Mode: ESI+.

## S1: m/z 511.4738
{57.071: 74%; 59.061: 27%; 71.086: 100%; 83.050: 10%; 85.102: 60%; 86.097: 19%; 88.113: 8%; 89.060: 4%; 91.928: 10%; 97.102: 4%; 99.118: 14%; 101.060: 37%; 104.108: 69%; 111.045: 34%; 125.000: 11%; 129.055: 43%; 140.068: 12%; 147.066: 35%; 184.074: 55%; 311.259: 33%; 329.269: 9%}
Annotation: Low-mass fragments fit 104.108 C5H14NO+, 99.118 C7H15+, 88.113 C5H14N+, 86.097 C5H12N+, 85.102 C6H13+, 71.086 C5H11+, 59.061 C2H7N2+, 57.071 C4H9+. Possible markers: 104.108 (choline). Eluted at 3.2 min.

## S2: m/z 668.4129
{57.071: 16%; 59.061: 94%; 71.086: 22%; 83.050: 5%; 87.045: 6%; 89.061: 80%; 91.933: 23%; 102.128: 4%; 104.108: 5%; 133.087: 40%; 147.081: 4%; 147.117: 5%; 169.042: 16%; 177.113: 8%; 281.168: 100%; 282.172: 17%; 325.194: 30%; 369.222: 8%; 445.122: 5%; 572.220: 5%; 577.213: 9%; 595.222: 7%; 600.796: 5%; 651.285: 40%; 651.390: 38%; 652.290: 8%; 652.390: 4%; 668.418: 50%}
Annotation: Ranked ion formulas (unconfirmed): C34H58N3O10+ (74% of fragment height). Neutral losses: NH3 to 651.390. Low-mass fragments fit 147.117 C11H15+, 89.061 C4H9O2+, 87.045 C4H7O2+, 71.086 C5H11+, 59.061 C2H7N2+, 57.071 C4H9+. Possible markers: 89.061 (polyethylene glycol unit). Eluted at 3.3 min.

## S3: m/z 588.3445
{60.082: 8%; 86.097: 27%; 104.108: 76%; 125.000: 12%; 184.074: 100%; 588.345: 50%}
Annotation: Low-mass fragments fit 104.108 C5H14NO+, 86.097 C5H12N+, 60.082 C3H10N+. Possible markers: 104.108 (choline). Eluted at 3.2 min.

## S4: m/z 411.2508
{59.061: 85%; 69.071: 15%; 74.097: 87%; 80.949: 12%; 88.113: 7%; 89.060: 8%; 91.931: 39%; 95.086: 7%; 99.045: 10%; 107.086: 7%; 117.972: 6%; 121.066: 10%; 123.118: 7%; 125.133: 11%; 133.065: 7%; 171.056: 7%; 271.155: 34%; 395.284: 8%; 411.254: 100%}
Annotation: The ion is C21H40KO5+. This ion alone may not settle the call. Some main peaks are unassigned, so the spectrum may be mixed. Eluted at 3.3 min.

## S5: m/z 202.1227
{174.092: 43% C11H12NO+ (C2H4 lost); 175.095: 4%; 202.123: 100% C13H16NO+ precursor}
Annotation: [M+H]+ of C13H15NO; best candidate, uncertain: 6-ethoxy-2,4-dimethylquinoline, CCOc1ccc2nc(C)cc(C)c2c1. Likely class: Quinolines and derivatives. Eluted at 3.4 min.
Structure candidates for C13H15NO [M+H]+, most likely first: 6-ethoxy-2,4-dimethylquinoline, CCOc1ccc2nc(C)cc(C)c2c1: 0.67; other: 0.33

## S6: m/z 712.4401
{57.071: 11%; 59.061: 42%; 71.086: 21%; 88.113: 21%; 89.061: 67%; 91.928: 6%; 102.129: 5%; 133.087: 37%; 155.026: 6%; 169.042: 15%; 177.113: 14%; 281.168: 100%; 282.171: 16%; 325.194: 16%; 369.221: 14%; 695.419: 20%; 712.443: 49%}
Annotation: Neutral losses: NH3 to 695.419. Low-mass fragments fit 89.061 C4H9O2+, 88.113 C5H14N+, 71.086 C5H11+, 59.061 C2H7N2+, 57.071 C4H9+. Possible markers: 89.061 (polyethylene glycol unit). Eluted at 3.2 min.

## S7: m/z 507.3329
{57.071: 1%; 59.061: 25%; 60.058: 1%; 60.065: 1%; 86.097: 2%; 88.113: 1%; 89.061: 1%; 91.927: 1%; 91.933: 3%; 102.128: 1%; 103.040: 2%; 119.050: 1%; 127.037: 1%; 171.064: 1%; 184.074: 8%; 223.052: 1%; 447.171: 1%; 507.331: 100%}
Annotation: Low-mass fragments fit 103.040 C4H7O3+, 102.128 C6H16N+, 88.113 C5H14N+, 86.097 C5H12N+, 59.061 C2H7N2+, 57.071 C4H9+. Eluted at 3.3 min.

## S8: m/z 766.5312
{57.071: 13% C4H9+; 59.061: 11%; 71.086: 27% C5H11+; 85.102: 20% C6H13+; 87.045: 23% C4H7O2+; 89.061: 100% C4H9O2+; 91.055: 7% C7H7+; 121.065: 20% C8H9O+; 131.071: 8% C6H11O3+; 133.086: 53% C6H13O3+; 147.081: 14% C10H11O+; 165.091: 6% C10H13O2+; 175.097: 5% C8H15O4+; 177.113: 13% C8H17O4+; 221.139: 6% C10H21O5+; 247.207: 18% C17H27O+; 291.233: 20% C19H31O2+; 335.259: 4% C21H35O3+; 749.507: 17% C39H73O13+ (NH3 lost); 750.506: 5% C38H72NO13+ (CH4 lost); 766.534: 41% C39H76NO13+ precursor}
Annotation: [M+NH4]+ of C39H72O13; a weak lead is CCCCCCCCCc1ccc(OCCOCCOCCOCCOCCOCCOCCOCCOCCOCCOCCOCCO)cc1 or something close to it. Eluted at 3.2 min.
Structure candidates for C39H72O13 [M+NH4]+, most likely first: CCCCCCCCCc1ccc(OCCOCCOCCOCCOCCOCCOCCOCCOCCOCCOCCOCCO)cc1: 0.33; CCCCCCC(C)(C)c1ccc(OCCOCCOCCOCCOCCOCCOCCOCCOCCOCCOCCOCCO)cc1: 0.04; other: 0.63

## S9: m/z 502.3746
{53.928: 4%; 57.071: 14% C4H9+; 59.061: 6%; 62.061: 5%; 71.087: 41% C5H11+; 85.102: 16% C6H13+; 87.045: 8% C4H7O2+; 89.061: 100%; 91.055: 6% C7H7+; 93.071: 9% C7H9+; 121.065: 55% C8H9O+; 133.087: 47%; 135.080: 5% C9H11O+; 147.081: 10% C10H11O+; 163.112: 4% C11H15O+; 165.092: 31% C10H13O2+; 177.113: 14%; 209.118: 7% C12H17O3+; 247.206: 18% C17H27O+; 291.233: 23%; 335.260: 5%; 359.207: 53% C18H31O7+ (C9H21N lost); 360.211: 8%; 361.275: 13%; 485.349: 83% C27H49O7+ (NH3 lost); 486.352: 19%; 502.377: 21% C27H52NO7+ precursor}
Annotation: [M+NH4]+ of C27H48O7; a weak lead is CCCCCCCCCc1ccc(OCCOCCOCCOCCOCCOCCO)cc1 or something close to it. Likely class: Benzene and substituted derivatives. Eluted at 3.3 min.
Structure candidates for C27H48O7 [M+NH4]+, most likely first: CCCCCCC(C)(C)c1ccc(OCCOCCOCCOCCOCCOCCO)cc1: 0.21; CCCCCCCCCc1ccc(OCCOCCOCCOCCOCCOCCO)cc1: 0.14; other: 0.65

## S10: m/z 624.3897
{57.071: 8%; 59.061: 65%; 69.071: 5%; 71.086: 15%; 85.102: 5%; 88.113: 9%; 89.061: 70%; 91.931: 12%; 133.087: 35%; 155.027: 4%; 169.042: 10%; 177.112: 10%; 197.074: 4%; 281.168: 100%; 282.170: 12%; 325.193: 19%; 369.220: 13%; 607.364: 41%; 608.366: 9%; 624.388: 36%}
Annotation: Neutral losses: NH3 to 607.364. Low-mass fragments fit 89.061 C4H9O2+, 88.113 C5H14N+, 71.086 C5H11+, 59.061 C2H7N2+, 57.071 C4H9+. Possible markers: 89.061 (polyethylene glycol unit). Eluted at 3.4 min.

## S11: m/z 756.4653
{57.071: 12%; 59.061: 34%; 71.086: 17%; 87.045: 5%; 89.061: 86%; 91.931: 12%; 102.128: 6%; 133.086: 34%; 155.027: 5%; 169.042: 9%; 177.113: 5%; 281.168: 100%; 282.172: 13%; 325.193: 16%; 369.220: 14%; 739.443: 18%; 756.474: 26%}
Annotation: Neutral losses: NH3 to 739.443. Low-mass fragments fit 102.128 C6H16N+, 89.061 C4H9O2+, 87.045 C4H7O2+, 71.086 C5H11+, 59.061 C2H7N2+, 57.071 C4H9+. Possible markers: 89.061 (polyethylene glycol unit). Eluted at 3.2 min.

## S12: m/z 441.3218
{57.071: 54% C4H9+; 59.061: 100%; 69.071: 5% C5H9+; 71.086: 80% C5H11+; 83.050: 7% C5H7O+; 85.102: 38% C6H13+; 87.044: 7% C4H7O2+; 88.113: 23%; 89.061: 58%; 91.931: 5%; 101.060: 39% C5H9O2+; 102.128: 22%; 103.132: 5%; 110.968: 4%; 111.045: 34% C6H7O2+; 118.122: 5%; 121.065: 51% C8H9O+; 129.056: 40% C6H9O3+; 133.087: 38%; 147.066: 26% C6H11O4+; 147.081: 6% C10H11O+; 149.096: 5% C10H13O+; 165.092: 22% C10H13O2+; 177.112: 6%; 247.206: 11% C17H27O+ (C8H18O5 lost); 315.181: 66% C16H27O6+ (C9H18 lost); 316.184: 6%; 421.685: 5%}
Annotation: The ion is C25H45O6+. Likely class: Benzene and substituted derivatives. Eluted at 3.4 min.

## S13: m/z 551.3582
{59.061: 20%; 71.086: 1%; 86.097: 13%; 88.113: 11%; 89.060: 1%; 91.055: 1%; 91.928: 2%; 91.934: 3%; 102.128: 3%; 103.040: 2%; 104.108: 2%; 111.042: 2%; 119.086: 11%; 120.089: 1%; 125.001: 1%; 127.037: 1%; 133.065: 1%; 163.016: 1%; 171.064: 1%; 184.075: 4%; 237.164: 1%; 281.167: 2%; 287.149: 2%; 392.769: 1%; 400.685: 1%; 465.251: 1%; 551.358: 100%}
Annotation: Low-mass fragments fit 119.086 C9H11+, 104.108 C5H14NO+, 103.040 C4H7O3+, 102.128 C6H16N+, 91.055 C7H7+, 88.113 C5H14N+, 86.097 C5H12N+, 59.061 C2H7N2+. Eluted at 3.3 min.

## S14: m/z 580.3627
{57.071: 10% C4H9+; 59.061: 33%; 71.087: 18% C5H11+; 85.102: 10% C6H13+; 88.113: 27%; 89.061: 83%; 89.116: 7%; 91.933: 12%; 133.086: 39%; 155.026: 11% C8H8ClO+; 169.042: 13% C9H10ClO+; 177.113: 10%; 281.168: 100% C17H26ClO+; 282.171: 12%; 325.194: 22%; 369.221: 11%; 563.337: 57% C29H52ClO8+ (NH3 lost); 564.340: 17%; 580.362: 23% C29H55ClNO8+ precursor}
Annotation: Best ion formula, uncertain: C29H55ClNO8+. Eluted at 3.5 min.

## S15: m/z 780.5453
{57.071: 9% C4H9+; 59.061: 31%; 71.086: 29% C5H11+; 85.102: 37% C6H13+; 87.045: 30% C4H7O2+; 89.061: 100% C4H9O2+; 91.930: 23%; 91.935: 6%; 121.065: 23% C8H9O+; 131.070: 6% C6H11O3+; 133.087: 43% C6H13O3+; 147.081: 7% C10H11O+; 162.189: 5%; 175.096: 6% C8H15O4+; 177.113: 7% C8H17O4+; 261.222: 29% C18H29O+; 305.249: 29% C20H33O2+; 585.359: 6%; 623.356: 5%; 717.032: 6%; 763.522: 12% C40H75O13+ (NH3 lost); 776.914: 6%; 780.551: 60% C40H78NO13+ precursor}
Annotation: Best ion formula, uncertain: C40H78NO13+. Eluted at 3.3 min.

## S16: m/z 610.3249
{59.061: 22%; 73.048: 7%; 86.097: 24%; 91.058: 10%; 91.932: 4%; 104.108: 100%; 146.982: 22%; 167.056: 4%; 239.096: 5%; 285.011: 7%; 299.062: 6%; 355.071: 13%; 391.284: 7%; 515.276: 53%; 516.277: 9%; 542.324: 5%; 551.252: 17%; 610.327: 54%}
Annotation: Neutral losses: C3H9N to 551.252. Low-mass fragments fit 104.108 C5H14NO+, 86.097 C5H12N+, 59.061 C2H7N2+. Possible markers: 104.108 (choline). Eluted at 3.2 min.

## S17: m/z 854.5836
{71.086: 14% C5H11+; 71.099: 6%; 85.102: 8% C6H13+; 87.045: 29% C4H7O2+; 89.061: 100% C4H9O2+; 91.933: 30%; 93.049: 7%; 121.065: 14% C8H9O+; 133.087: 54% C6H13O3+; 147.081: 12% C10H11O+; 177.113: 10% C8H17O4+; 247.207: 12% C17H27O+; 260.873: 8%; 290.351: 8%; 291.228: 8%; 291.778: 8%; 326.954: 8%; 397.479: 7%; 466.905: 8%; 504.225: 9%; 559.659: 8%; 854.577: 39%}
Annotation: Likely formula C43H80O15 ([M+NH4]+, ion C43H84NO15+). Eluted at 3.2 min.
Structure candidates for C43H80O15 [M+NH4]+, most likely first: CCCCCCCCCc1ccc(OCCOCCOCCOCCOCCOCCOCCOCCOCCOCCOCCOCCOCCOCCO)cc1: 0.46; CCC(C)CCC(CC)c1ccc(OCCOCCOCCOCCOCCOCCOCCOCCOCCOCCOCCOCCOCCOCCO)cc1: 0.04; CCCCCCC(C)(C)c1ccc(OCCOCCOCCOCCOCCOCCOCCOCCOCCOCCOCCOCCOCCOCCO)cc1: 0.03; other: 0.47

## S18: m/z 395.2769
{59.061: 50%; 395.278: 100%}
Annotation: Best ion formula, uncertain: C21H40NaO5+. This ion alone may not settle the call. Eluted at 3.2 min.

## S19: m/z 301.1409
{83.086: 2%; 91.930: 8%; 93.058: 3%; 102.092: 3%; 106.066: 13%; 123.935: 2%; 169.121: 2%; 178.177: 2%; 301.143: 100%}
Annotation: Low-mass fragments fit 106.066 C7H8N+, 83.086 C6H11+. Eluted at 3.4 min.

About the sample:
Organism or sample type: Homo sapiens
Instrument: Q-Exactive
Study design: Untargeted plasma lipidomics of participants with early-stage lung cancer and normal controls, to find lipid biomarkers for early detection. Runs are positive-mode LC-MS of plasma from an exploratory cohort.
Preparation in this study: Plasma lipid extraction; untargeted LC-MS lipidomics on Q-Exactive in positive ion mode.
Clinical group: early-stage lung cancer
Material: plasma
Method: positive mode LC-MS, Q-Exactive
Study: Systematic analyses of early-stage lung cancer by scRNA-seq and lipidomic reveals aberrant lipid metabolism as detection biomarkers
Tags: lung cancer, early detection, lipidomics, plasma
